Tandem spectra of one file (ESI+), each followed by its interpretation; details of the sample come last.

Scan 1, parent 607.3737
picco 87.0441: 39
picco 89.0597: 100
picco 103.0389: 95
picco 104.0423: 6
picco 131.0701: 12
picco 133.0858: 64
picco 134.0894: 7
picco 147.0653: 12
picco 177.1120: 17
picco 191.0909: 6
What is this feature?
Likely formula C26H52O14 ([M+NH4]+, ion C26H56NO14+). What was isolated is the M+1 isotope of that ion. Eluted at 3.0 min.

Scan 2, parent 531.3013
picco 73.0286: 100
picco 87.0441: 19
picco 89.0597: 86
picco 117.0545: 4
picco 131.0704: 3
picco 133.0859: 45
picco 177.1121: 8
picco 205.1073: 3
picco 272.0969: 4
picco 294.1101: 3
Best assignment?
Likely formula C23H46O13 ([M+H]+, ion C23H47O13+). Eluted at 3.1 min.
Chance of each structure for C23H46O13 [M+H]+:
  O=C(O)CCOCCOCCOCCOCCOCCOCCOCCOCCOCCOCCO 0.07
  COC(=O)COCCOCCOCCOCCOCCOCCOCCOCCOCCOCCO 0.05
  none of these 0.88
Annotated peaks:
  m/z 177.1121 C8H17O4+
  m/z 89.0597 C4H9O2+
  m/z 87.0441 C4H7O2+
  m/z 73.0286 C3H5O2+

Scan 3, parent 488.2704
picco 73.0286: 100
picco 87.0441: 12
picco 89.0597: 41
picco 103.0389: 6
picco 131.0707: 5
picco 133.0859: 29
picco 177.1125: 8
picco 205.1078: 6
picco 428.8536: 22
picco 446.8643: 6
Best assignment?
Best ion formula, uncertain: C20H42NO12+. Eluted at 3.3 min.
Chance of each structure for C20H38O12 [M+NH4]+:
  O=COCCOCCOCCOCCOCCOCCOCCOCCOCCOC=O (in silico) 0.12
  O=C(O)CCOCCOCCOCCOCCOCCOCCOCCOCCC(=O)O 0.07
  none of these 0.81
Annotated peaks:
  m/z 205.1078 C9H17O5+
  m/z 177.1125 C8H17O4+
  m/z 131.0707 C6H11O3+
  m/z 103.0389 C4H7O3+
  m/z 89.0597 C4H9O2+
  m/z 87.0441 C4H7O2+
  m/z 73.0286 C3H5O2+

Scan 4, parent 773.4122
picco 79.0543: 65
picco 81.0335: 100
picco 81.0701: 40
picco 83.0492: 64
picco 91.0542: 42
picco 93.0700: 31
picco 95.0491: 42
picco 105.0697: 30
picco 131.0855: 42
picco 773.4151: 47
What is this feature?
Best ion formula, uncertain: C33H66NaO18+. Another ion of the same compound would help confirm this. Eluted at 3.5 min.
Annotated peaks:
  m/z 773.4151 precursor
  m/z 131.0855 C10H11+
  m/z 105.0697 C8H9+
  m/z 95.0491 C6H7O+
  m/z 93.0700 C7H9+
  m/z 91.0542 C7H7+
  m/z 83.0492 C5H7O+
  m/z 81.0701 C6H9+
  m/z 81.0335 C5H5O+
  m/z 79.0543 C6H7+

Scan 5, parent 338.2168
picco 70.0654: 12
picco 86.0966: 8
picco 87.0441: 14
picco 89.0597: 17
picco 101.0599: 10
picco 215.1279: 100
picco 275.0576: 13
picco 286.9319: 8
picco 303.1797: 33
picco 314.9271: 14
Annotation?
Best ion formula, uncertain: C15H32NO7+. The call may need more than this one scan. Some main peaks are unassigned, so the spectrum may be mixed. Eluted at 3.6 min.

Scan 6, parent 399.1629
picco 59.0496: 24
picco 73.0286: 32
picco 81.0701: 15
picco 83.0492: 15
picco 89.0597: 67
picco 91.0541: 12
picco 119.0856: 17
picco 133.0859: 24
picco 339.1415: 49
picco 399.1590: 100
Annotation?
Neutral losses: C2H4O2 to 339.1415. Small ions: 119.0856 C9H11+, 91.0541 C7H7+, 89.0597 C4H9O2+, 81.0701 C6H9+, 73.0286 C3H5O2+, 59.0496 C3H7O+. Possible markers: 91.0541 (benzyl or tropylium), 89.0597 (polyethylene glycol unit). Eluted at 3.8 min.

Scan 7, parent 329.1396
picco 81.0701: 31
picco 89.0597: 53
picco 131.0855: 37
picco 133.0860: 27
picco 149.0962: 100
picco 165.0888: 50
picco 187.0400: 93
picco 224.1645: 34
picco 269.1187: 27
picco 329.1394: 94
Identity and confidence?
Neutral losses: C2H4O2 to 269.1187. Small ions: 131.0855 C10H11+, 89.0597 C4H9O2+, 81.0701 C6H9+. Possible markers: 89.0597 (polyethylene glycol unit). Eluted at 4.1 min.

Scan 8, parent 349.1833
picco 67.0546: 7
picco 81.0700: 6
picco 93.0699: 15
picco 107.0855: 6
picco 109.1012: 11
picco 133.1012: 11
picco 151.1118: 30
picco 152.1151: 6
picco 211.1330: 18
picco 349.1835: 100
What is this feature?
[M+Na]+ of C14H30O8, probably heptaethylene glycol, OCCOCCOCCOCCOCCOCCOCCO. Another ion of the same compound would help confirm this. Eluted at 4.3 min.
Annotated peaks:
  m/z 349.1835 precursor
  m/z 211.1330 C12H19O3+
  m/z 151.1118 C10H15O+
  m/z 109.1012 C8H13+
  m/z 107.0855 C8H11+
  m/z 93.0699 C7H9+
  m/z 81.0700 C6H9+
  m/z 67.0546 C5H7+

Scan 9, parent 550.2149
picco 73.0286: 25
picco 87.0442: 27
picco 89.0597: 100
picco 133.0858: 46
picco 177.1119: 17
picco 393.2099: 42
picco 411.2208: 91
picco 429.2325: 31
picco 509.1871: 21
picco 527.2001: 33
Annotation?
Small ions: 89.0597 C4H9O2+, 87.0442 C4H7O2+, 73.0286 C3H5O2+. Possible markers: 89.0597 (polyethylene glycol unit). Ranked ion formulas (unconfirmed): C23H36NO14+ (score 0.19, explains 85%). Eluted at 4.4 min.

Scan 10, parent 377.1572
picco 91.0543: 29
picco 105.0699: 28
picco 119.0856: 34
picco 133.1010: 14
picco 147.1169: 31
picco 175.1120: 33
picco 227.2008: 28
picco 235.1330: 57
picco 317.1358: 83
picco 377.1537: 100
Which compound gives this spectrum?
Neutral losses: C2H4O2 to 317.1358. Small ions: 147.1169 C11H15+, 119.0856 C9H11+, 105.0699 C8H9+, 91.0543 C7H7+. Possible markers: 91.0543 (benzyl or tropylium). Ranked ion formulas (unconfirmed): C18H26NaO7+ (score 0.13, explains 87%). Eluted at 4.5 min.

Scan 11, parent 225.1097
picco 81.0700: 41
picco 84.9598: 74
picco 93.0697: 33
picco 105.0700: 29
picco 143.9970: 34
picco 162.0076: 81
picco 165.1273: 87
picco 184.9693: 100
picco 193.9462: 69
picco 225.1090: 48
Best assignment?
Best ion formula, uncertain: C10H18NaO4+. The call may need more than this one scan. Some main peaks are unassigned, so the spectrum may be mixed. Eluted at 4.5 min.

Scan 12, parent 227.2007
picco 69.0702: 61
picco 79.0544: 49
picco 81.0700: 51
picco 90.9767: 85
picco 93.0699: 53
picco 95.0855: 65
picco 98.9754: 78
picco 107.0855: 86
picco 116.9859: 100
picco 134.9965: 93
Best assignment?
Small ions: 95.0855 C7H11+, 81.0700 C6H9+, 69.0702 C5H9+. Eluted at 4.7 min.

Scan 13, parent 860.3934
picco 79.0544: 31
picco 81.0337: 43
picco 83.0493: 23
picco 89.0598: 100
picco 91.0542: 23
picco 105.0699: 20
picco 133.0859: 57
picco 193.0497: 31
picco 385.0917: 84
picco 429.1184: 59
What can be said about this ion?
Likely formula C40H58O19 ([M+NH4]+, ion C40H62NO19+). Eluted at 4.8 min.
Annotated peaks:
  m/z 429.1184 C22H21O9+
  m/z 385.0917 C20H17O8+
  m/z 193.0497 C10H9O4+
  m/z 105.0699 C8H9+
  m/z 91.0542 C7H7+
  m/z 89.0598 C4H9O2+
  m/z 83.0493 C5H7O+
  m/z 81.0337 C5H5O+
  m/z 79.0544 C6H7+

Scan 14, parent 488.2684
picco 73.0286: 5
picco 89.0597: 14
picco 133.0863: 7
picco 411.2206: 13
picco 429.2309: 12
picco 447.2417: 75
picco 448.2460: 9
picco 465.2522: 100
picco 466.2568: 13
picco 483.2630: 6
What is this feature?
Small ions: 89.0597 C4H9O2+, 73.0286 C3H5O2+. Eluted at 4.9 min.

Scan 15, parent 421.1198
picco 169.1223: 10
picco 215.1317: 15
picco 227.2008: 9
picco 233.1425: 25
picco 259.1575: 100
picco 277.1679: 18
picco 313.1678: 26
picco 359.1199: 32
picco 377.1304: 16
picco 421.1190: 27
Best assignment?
Neutral losses: CO2 to 377.1304. Eluted at 5.0 min.

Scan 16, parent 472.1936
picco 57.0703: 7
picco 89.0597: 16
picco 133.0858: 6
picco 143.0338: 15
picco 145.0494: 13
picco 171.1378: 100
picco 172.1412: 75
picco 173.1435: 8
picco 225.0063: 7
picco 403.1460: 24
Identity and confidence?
Small ions: 89.0597 C4H9O2+, 57.0703 C4H9+. Possible markers: 89.0597 (polyethylene glycol unit). Eluted at 5.1 min.

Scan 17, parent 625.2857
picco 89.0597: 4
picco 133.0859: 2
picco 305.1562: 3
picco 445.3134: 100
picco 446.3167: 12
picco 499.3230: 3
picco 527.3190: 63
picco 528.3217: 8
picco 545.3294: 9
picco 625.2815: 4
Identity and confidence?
Likely formula C26H50O13S ([M+Na]+, ion C26H50NaO13S+). Another ion of the same compound would help confirm this. Eluted at 5.2 min.
Annotated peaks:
  m/z 625.2815 precursor
  m/z 545.3294 C26H50NaO10+ (loss of SO3)
  m/z 527.3190 C26H48NaO9+ (loss of H2O4S)
  m/z 89.0597 C4H9O2+

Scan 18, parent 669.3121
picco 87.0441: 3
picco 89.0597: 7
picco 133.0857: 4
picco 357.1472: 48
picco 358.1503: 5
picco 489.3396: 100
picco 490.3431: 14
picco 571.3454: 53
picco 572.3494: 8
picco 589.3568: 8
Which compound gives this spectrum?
Best ion formula, uncertain: C28H54NaO14S+. Eluted at 5.2 min.
Annotated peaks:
  m/z 589.3568 C28H54NaO11+ (loss of SO3)
  m/z 571.3454 C28H52NaO10+ (loss of H2O4S)
  m/z 89.0597 C4H9O2+

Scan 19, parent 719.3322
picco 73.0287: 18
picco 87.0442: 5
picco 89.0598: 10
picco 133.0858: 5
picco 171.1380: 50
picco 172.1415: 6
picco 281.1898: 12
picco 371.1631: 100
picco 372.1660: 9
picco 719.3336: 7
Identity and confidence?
Small ions: 89.0598 C4H9O2+, 87.0442 C4H7O2+, 73.0287 C3H5O2+. Eluted at 5.6 min.

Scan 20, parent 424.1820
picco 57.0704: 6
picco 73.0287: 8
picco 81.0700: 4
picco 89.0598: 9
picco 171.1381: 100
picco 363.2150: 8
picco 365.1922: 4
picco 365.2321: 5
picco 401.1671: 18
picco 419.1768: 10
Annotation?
Small ions: 89.0598 C4H9O2+, 73.0287 C3H5O2+, 57.0704 C4H9+. Eluted at 5.7 min.

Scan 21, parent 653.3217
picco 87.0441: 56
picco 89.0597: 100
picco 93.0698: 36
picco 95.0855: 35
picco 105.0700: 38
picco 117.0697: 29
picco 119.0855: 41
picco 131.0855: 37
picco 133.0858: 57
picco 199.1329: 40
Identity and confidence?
Small ions: 131.0855 C10H11+, 119.0855 C9H11+, 117.0697 C9H9+, 105.0700 C8H9+, 95.0855 C7H11+, 93.0698 C7H9+, 89.0597 C4H9O2+, 87.0441 C4H7O2+. Possible markers: 89.0597 (polyethylene glycol unit). Eluted at 5.8 min.

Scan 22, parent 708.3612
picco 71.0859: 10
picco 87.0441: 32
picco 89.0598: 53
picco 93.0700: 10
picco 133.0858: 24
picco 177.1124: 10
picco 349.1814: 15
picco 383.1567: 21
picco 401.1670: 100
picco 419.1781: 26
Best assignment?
Small ions: 93.0700 C7H9+, 89.0598 C4H9O2+, 87.0441 C4H7O2+, 71.0859 C5H11+. Possible markers: 89.0598 (polyethylene glycol unit). Ranked ion formulas (unconfirmed): C36H54NO13+ (score 0.12, explains 100%). Eluted at 5.8 min.

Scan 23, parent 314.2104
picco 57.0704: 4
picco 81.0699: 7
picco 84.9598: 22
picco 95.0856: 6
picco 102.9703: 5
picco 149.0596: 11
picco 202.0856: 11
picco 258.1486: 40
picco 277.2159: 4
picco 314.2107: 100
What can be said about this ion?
Best ion formula, uncertain: C20H28NO2+. Another ion of the same compound would help confirm this. Eluted at 5.8 min.
Annotated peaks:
  m/z 314.2107 precursor
  m/z 258.1486 C16H20NO2+ (loss of C4H8)
  m/z 202.0856 C12H12NO2+
  m/z 149.0596 C9H9O2+
  m/z 95.0856 C7H11+
  m/z 81.0699 C6H9+
  m/z 57.0704 C4H9+

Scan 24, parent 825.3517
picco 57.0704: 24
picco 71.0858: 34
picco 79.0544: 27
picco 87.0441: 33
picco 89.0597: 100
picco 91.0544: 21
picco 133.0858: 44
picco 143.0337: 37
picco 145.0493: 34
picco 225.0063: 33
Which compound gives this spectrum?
Small ions: 91.0544 C7H7+, 89.0597 C4H9O2+, 87.0441 C4H7O2+, 79.0544 C6H7+, 71.0858 C5H11+, 57.0704 C4H9+. Possible markers: 91.0544 (benzyl or tropylium), 89.0597 (polyethylene glycol unit). Eluted at 5.9 min.

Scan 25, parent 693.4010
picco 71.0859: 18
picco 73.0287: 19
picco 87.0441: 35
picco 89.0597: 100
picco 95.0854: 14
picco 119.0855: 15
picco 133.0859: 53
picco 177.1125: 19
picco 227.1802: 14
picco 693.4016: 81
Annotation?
Best ion formula, uncertain: C32H62NaO14+. Eluted at 5.9 min.
Chance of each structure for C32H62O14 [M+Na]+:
  CCCCCCCCCC(=O)OCCOCCOCCOCCOCCOCCOCCOCCOCCOCCOCC(=O)O 0.38
  none of these 0.62
Annotated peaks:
  m/z 693.4016 precursor
  m/z 227.1802 C17H23+
  m/z 177.1125 C8H17O4+
  m/z 119.0855 C9H11+
  m/z 95.0854 C7H11+
  m/z 89.0597 C4H9O2+
  m/z 87.0441 C4H7O2+
  m/z 73.0287 C3H5O2+
  m/z 71.0859 C5H11+

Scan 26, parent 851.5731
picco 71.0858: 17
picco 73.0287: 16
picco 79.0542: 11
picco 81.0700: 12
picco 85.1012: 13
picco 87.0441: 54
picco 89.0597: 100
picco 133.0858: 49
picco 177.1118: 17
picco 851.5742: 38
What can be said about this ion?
Small ions: 89.0597 C4H9O2+, 87.0441 C4H7O2+, 85.1012 C6H13+, 81.0700 C6H9+, 79.0542 C6H7+, 73.0287 C3H5O2+, 71.0858 C5H11+. Possible markers: 89.0597 (polyethylene glycol unit). Eluted at 6.7 min.

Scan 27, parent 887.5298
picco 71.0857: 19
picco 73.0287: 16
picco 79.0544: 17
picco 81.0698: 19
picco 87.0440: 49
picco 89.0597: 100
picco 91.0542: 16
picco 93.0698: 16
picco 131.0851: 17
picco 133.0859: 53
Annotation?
Small ions: 131.0851 C10H11+, 93.0698 C7H9+, 91.0542 C7H7+, 89.0597 C4H9O2+, 87.0440 C4H7O2+, 81.0698 C6H9+, 79.0544 C6H7+, 73.0287 C3H5O2+, 71.0857 C5H11+. Possible markers: 91.0542 (benzyl or tropylium), 89.0597 (polyethylene glycol unit). Eluted at 7.0 min.

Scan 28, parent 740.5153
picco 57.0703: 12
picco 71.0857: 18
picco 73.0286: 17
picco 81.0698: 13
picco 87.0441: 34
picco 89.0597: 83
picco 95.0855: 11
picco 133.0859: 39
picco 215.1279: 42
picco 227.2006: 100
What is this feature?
Likely formula C37H70O13 ([M+NH4]+, ion C37H74NO13+). A better scan would help confirm this. Eluted at 7.4 min.
Chance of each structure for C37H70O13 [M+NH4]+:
  CCCCCCCCCCCC(=O)OCCOCCOCCOCCOCCOCCOCCOCCOC(=O)CCCCCCCC(=O)O (in silico) 0.12
  C#CCOCCOCCOCCOCCOCCOCCOCCOCCOCCOCCOCCOC(=O)CCCCCCCCCCC 0.03
  none of these 0.85
Annotated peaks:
  m/z 227.2006 C14H27O2+
  m/z 215.1279 C11H19O4+
  m/z 95.0855 C7H11+
  m/z 89.0597 C4H9O2+
  m/z 87.0441 C4H7O2+
  m/z 81.0698 C6H9+
  m/z 73.0286 C3H5O2+
  m/z 71.0857 C5H11+
  m/z 57.0703 C4H9+

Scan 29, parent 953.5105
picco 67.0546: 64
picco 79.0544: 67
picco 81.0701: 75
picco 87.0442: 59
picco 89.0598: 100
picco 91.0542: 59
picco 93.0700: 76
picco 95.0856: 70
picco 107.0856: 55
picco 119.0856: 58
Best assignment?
Best ion formula, uncertain: C47H78NaO18+. Another ion of the same compound would help confirm this. Eluted at 7.5 min.
Annotated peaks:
  m/z 119.0856 C9H11+
  m/z 107.0856 C8H11+
  m/z 95.0856 C7H11+
  m/z 93.0700 C7H9+
  m/z 91.0542 C7H7+
  m/z 89.0598 C4H9O2+
  m/z 87.0442 C4H7O2+
  m/z 81.0701 C6H9+
  m/z 79.0544 C6H7+
  m/z 67.0546 C5H7+

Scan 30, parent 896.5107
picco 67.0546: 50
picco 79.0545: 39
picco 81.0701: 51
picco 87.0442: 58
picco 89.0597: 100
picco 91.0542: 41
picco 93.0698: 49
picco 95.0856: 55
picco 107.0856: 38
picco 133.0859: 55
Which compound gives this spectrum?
Small ions: 107.0856 C8H11+, 95.0856 C7H11+, 93.0698 C7H9+, 91.0542 C7H7+, 89.0597 C4H9O2+, 87.0442 C4H7O2+, 81.0701 C6H9+, 79.0545 C6H7+, 67.0546 C5H7+. Possible markers: 91.0542 (benzyl or tropylium), 89.0597 (polyethylene glycol unit). Eluted at 7.9 min.

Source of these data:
Sample origin: Homo sapiens
MS platform: Q Exactive
Study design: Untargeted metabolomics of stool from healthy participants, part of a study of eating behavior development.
Run details: material: stool; method: C18 RP-UHPLC, Q Exactive, positive mode; extract: ethanol-water (9:1); clinical group: healthy
Data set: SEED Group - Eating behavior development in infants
Keywords: Metabolomics
MassIVE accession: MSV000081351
